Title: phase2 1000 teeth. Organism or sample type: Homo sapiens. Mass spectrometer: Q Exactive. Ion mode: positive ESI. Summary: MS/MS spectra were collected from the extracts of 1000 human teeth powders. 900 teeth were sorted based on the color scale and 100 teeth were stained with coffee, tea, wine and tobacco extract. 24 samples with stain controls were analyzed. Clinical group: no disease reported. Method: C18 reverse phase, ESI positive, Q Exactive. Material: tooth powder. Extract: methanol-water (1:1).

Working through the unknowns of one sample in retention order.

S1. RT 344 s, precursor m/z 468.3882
top (>70%) | 89.0596, 283.1743 [C12H27O7+ (C12H27N lost)]
high (30-70%) | 133.0857
mid (10-30%) | 177.1117, 308.2940
low (<10%) | 87.0442, 107.0699, 109.1008, 140.8265, 163.1112, 195.1227, 218.8731, 296.3202, 296.3535, 379.3669, 386.1796, 451.3550
Likely formula C24H50O7 ([M+NH4]+, ion C24H54NO7+).
Chance of each structure for C24H50O7 [M+NH4]+: Hexaethylene glycol monododecyl ether, CCCCCCCCCCCCOCCOCCOCCOCCOCCOCCO 0.38; CCCCCCCCCCC(C)OCCOCCOCCOCCOCCOCCO (in silico) 0.05; something else 0.57

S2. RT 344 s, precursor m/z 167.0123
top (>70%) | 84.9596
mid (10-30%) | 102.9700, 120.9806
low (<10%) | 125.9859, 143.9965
Reads as inorganic or metal-containing ion.

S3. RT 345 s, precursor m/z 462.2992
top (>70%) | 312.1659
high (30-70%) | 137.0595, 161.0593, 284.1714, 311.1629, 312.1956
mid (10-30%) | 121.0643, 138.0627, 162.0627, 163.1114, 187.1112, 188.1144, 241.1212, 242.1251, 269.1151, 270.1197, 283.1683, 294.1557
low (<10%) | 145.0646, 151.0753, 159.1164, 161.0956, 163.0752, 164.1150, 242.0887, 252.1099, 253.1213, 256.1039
By mass alone: 163.1114 C11H15O+, 159.1164 C12H15+. Formula: undetermined. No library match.

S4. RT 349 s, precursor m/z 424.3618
top (>70%) | 89.0596
high (30-70%) | 133.0856, 407.3358 [C22H47O6+ (NH3 lost)]
mid (10-30%) | 85.1011 [C6H13+], 177.1118, 239.1483 [C10H23O6+ (C12H27N lost)]
low (<10%) | 97.1009, 99.1165, 107.0700, 111.1166, 117.0907, 151.0961 [C6H15O4+], 169.1950, 195.1225, 257.2470, 301.2720
[M+NH4]+ of C22H46O6; probably Laureth-5, CCCCCCCCCCCCOCCOCCOCCOCCOCCO or a near isomer.
Chance of each structure for C22H46O6 [M+NH4]+: Laureth-5, CCCCCCCCCCCCOCCOCCOCCOCCOCCO 0.82; something else 0.18

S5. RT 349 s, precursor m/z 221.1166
top (>70%) | 133.0644 [C9H9O+ (C4H8O2 lost)]
high (30-70%) | 90.9764
mid (10-30%) | 107.0851 [C8H11+ (C5H6O3 lost)], 151.0746 [C9H11O2+ (C4H6O lost)], 221.1177 [C13H17O3+ precursor]
low (<10%) | 81.0697, 95.0855 [C7H11+ (C6H6O3 lost)], 105.0695, 108.9247, 115.0393, 123.1163 [C9H15+ (C4H2O3 lost)], 156.9695, 161.0958 [C11H13O+ (C2H4O2 lost)], 163.1110
Likely formula C13H16O3 ([M+H]+, ion C13H17O3+). Likely class: Benzene and substituted derivatives.
Chance of each structure for C13H16O3 [M+H]+: Cc1cc(C)cc(C(=O)OCC=CCO)c1 (in silico) 0.05; Cc1ccc(C(=O)OCC=CCO)c(C)c1 (in silico) 0.05; Cc1cccc(C(=O)OCC=CCO)c1C (in silico) 0.04; something else 0.86

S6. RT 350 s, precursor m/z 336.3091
top (>70%) | 89.0595, 151.0961 [C6H15O4+ (C12H27N lost)]
high (30-70%) | 133.0856
mid (10-30%) | 85.1011 [C6H13+], 319.2826 [C18H39O4+ (NH3 lost)]
low (<10%) | 81.0698, 83.0855, 95.0854, 97.1010, 99.1165, 107.0700 [C4H11O3+], 111.1165, 257.2467
[M+NH4]+ of C18H38O4; probably Triethylene Glycol Monododecyl Ether, CCCCCCCCCCCCOCCOCCOCCO or a near isomer. Likely class: Organooxygen compounds.
Chance of each structure for C18H38O4 [M+NH4]+: Triethylene Glycol Monododecyl Ether, CCCCCCCCCCCCOCCOCCOCCO 0.72; 2-[2-[2-(10-methylundecoxy)ethoxy]ethoxy]ethanol, CC(C)CCCCCCCCCOCCOCCOCCO 0.06; 2-[2-[2-(3-methylundecoxy)ethoxy]ethoxy]ethanol, CCCCCCCCC(C)CCOCCOCCOCCO 0.05; 2-[2-[2-(9-methylundecoxy)ethoxy]ethoxy]ethanol, CCC(C)CCCCCCCCOCCOCCOCCO 0.04; 2-[2-[2-(5-methylundecoxy)ethoxy]ethoxy]ethanol, CCCCCCC(C)CCCCOCCOCCOCCO 0.03; something else 0.10

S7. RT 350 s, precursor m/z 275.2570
top (>70%) | 89.0595, 107.0700 [C4H11O3+ (C12H24 lost)]
high (30-70%) | 85.1011 [C6H13+ (C10H22O3 lost)]
low (<10%) | 80.9480
[M+H]+ of C16H34O3; probably 2-(2-dodecoxyethoxy)ethanol, CCCCCCCCCCCCOCCOCCO or a near isomer.
Chance of each structure for C16H34O3 [M+H]+: 2-(2-dodecoxyethoxy)ethanol, CCCCCCCCCCCCOCCOCCO 0.76; something else 0.24

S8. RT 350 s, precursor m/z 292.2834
top (>70%) | 89.0595, 107.0700 [C4H11O3+ (C12H27N lost)]
mid (10-30%) | 85.1011 [C6H13+], 275.2570 [C16H35O3+ (NH3 lost)]
low (<10%) | 99.1167
[M+NH4]+ of C16H34O3; a weak lead is 2-(2-dodecoxyethoxy)ethanol, CCCCCCCCCCCCOCCOCCO or something close to it.
Chance of each structure for C16H34O3 [M+NH4]+: 2-(2-dodecoxyethoxy)ethanol, CCCCCCCCCCCCOCCOCCO 0.54; 2-[2-(10-methylundecoxy)ethoxy]ethanol, CC(C)CCCCCCCCCOCCOCCO 0.04; 2-[2-(9-methylundecoxy)ethoxy]ethanol, CCC(C)CCCCCCCCOCCOCCO 0.03; something else 0.39

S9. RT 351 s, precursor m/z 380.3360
top (>70%) | 89.0594
high (30-70%) | 133.0856, 195.1216 [C8H19O5+ (C12H27N lost)], 344.2248, 363.3102 [C20H43O5+ (NH3 lost)]
mid (10-30%) | 80.9478, 85.1011 [C6H13+], 177.1118, 335.2391
low (<10%) | 83.0855 [C6H11+], 90.9764, 95.0850 [C7H11+], 96.0883, 107.0700 [C4H11O3+], 109.1007 [C8H13+], 234.9639, 265.9794
[M+NH4]+ of C20H42O5; probably 3,6,9,12-Tetraoxatetracosan-1-ol, CCCCCCCCCCCCOCCOCCOCCOCCO or a near isomer.
Chance of each structure for C20H42O5 [M+NH4]+: 3,6,9,12-Tetraoxatetracosan-1-ol, CCCCCCCCCCCCOCCOCCOCCOCCO 0.79; 2-[2-[2-[2-(3-methylundecoxy)ethoxy]ethoxy]ethoxy]ethanol, CCCCCCCCC(C)CCOCCOCCOCCOCCO 0.06; something else 0.15

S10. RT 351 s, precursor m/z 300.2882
top (>70%) | 283.2621 [C18H35O2+ (NH3 lost)], 300.2885 [C18H38NO2+ precursor]
high (30-70%) | 95.0853 [C7H11+]
mid (10-30%) | 81.0698 [C6H9+], 83.0854 [C6H11+], 85.1010 [C6H13+], 109.1009 [C8H13+ (C10H25NO2 lost)], 282.2780 [C18H36NO+ (H2O lost)]
low (<10%) | 82.0731, 84.0890, 96.0885, 97.1010 [C7H13+], 98.1045, 110.1043, 111.1164, 123.1165 [C9H15+ (C9H23NO2 lost)], 124.1201, 137.1319 [C10H17+ (C8H21NO2 lost)], 155.1426, 156.1465, 239.2355 [C16H31O+ (C2H7NO lost)], 246.2298, 254.2558, 264.2393, 282.2503
[M+H]+ of C18H37NO2; probably Palmitoylethanolamide, CCCCCCCCCCCCCCCC(=O)NCCO or a near isomer.
Chance of each structure for C18H37NO2 [M+H]+: Palmitoylethanolamide, CCCCCCCCCCCCCCCC(=O)NCCO 0.76; 2-aminoethyl hexadecanoate, CCCCCCCCCCCCCCCC(=O)OCCN 0.04; something else 0.20

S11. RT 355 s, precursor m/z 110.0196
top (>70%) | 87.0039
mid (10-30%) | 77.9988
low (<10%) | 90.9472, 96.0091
Probably not a sample metabolite as such: magnesium adduct ion, MgC2H4N3O+. This scan alone may not settle the call.

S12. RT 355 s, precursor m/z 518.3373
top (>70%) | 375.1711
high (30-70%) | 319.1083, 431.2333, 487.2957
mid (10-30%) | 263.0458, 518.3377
Precursor loses CH5N to 487.2957. Tentative formulas, best first: C30H49NO4P+ (score 0.39, explains 97%). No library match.

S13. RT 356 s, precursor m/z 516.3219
top (>70%) | 375.1711 [C23H23N2O3+ (C9H19N lost)]
high (30-70%) | 319.1084 [C19H15N2O3+ (C13H27N lost)], 431.2333 [C27H31N2O3+ (C5H11N lost)]
mid (10-30%) | 263.0459, 487.2958 [C31H39N2O3+ (CH3N lost)]
Ion formula probably C32H42N3O3+. This scan alone may not settle the call.

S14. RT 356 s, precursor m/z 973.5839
top (>70%) | 375.1709 [C21H28O4P+]
high (30-70%) | 319.1082 [C17H20O4P+], 431.2332
mid (10-30%) | 263.0458 [C13H12O4P+], 487.2954
Ion formula probably C58H87O8P2+.
Chance of each structure for C29H43O4P [2M+H]+: CC(C)(C)c1cc2c(c(C(C)(C)C)c1)OP(=O)(O)Oc1c(cc(C(C)(C)C)cc1C(C)(C)C)C2 0.30; something else 0.70

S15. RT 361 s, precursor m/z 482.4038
top (>70%) | 89.0595
high (30-70%) | 133.0855, 283.1741 [C12H27O7+ (C13H29N lost)]
mid (10-30%) | 177.1117
low (<10%) | 85.1011 [C6H13+], 87.0438, 107.0699, 195.1219 [C8H19O5+], 239.1481 [C10H23O6+], 465.3778 [C25H53O7+ (NH3 lost)]
Likely formula C25H52O7 ([M+NH4]+, ion C25H56NO7+). Likely class: Organooxygen compounds.
Chance of each structure for C25H52O7 [M+NH4]+: CCCCCCCCCCCCCOCCOCCOCCOCCOCCOCCO 0.27; CCCCCCCCCCCC(C)OCCOCCOCCOCCOCCOCCO (in silico) 0.08; something else 0.65

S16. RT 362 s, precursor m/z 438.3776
top (>70%) | 89.0595, 133.0855, 239.1482 [C10H23O6+ (C13H29N lost)]
mid (10-30%) | 177.1117
low (<10%) | 85.1010, 107.0699, 151.0961 [C6H15O4+], 195.1221 [C8H19O5+], 421.3515
Likely formula C23H48O6 ([M+NH4]+, ion C23H52NO6+).
Chance of each structure for C23H48O6 [M+NH4]+: 2-[2-[2-[2-(2-tridecoxyethoxy)ethoxy]ethoxy]ethoxy]ethanol, CCCCCCCCCCCCCOCCOCCOCCOCCOCCO 0.20; CCCCCCCCCCCC(C)OCCOCCOCCOCCOCCO (in silico) 0.11; something else 0.69

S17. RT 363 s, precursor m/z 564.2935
top (>70%) | 119.0853 [C9H11+]
mid (10-30%) | 133.0644 [C9H9O+], 169.0856 [C9H13O3+], 197.0802 [C10H13O4+]
low (<10%) | 83.0492, 91.0543, 129.0542 [C6H9O3+], 221.1172, 253.1430 [C14H21O4+], 277.1802 [C17H25O3+], 279.1213
Ion formula probably C31H43NNaO7+. This ion alone may not settle the call.

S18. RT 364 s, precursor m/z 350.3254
top (>70%) | 89.0595, 151.0961 [C6H15O4+ (C13H29N lost)]
mid (10-30%) | 133.0855
low (<10%) | 107.0700 [C4H11O3+]
[M+NH4]+ of C19H40O4; a weak lead is 2-[2-(2-tridecoxyethoxy)ethoxy]ethanol, CCCCCCCCCCCCCOCCOCCOCCO or something close to it.
Chance of each structure for C19H40O4 [M+NH4]+: 2-[2-(2-tridecoxyethoxy)ethoxy]ethanol, CCCCCCCCCCCCCOCCOCCOCCO 0.50; 2-[2-(2-tridecan-2-yloxyethoxy)ethoxy]ethanol, CCCCCCCCCCCC(C)OCCOCCOCCO 0.09; something else 0.41

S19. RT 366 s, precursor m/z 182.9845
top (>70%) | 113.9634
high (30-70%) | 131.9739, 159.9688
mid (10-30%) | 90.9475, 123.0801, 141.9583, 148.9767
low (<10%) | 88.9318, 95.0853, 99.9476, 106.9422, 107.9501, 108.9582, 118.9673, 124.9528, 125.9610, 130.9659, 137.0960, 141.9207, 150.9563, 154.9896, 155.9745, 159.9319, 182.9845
Reads as inorganic or metal-containing ion.
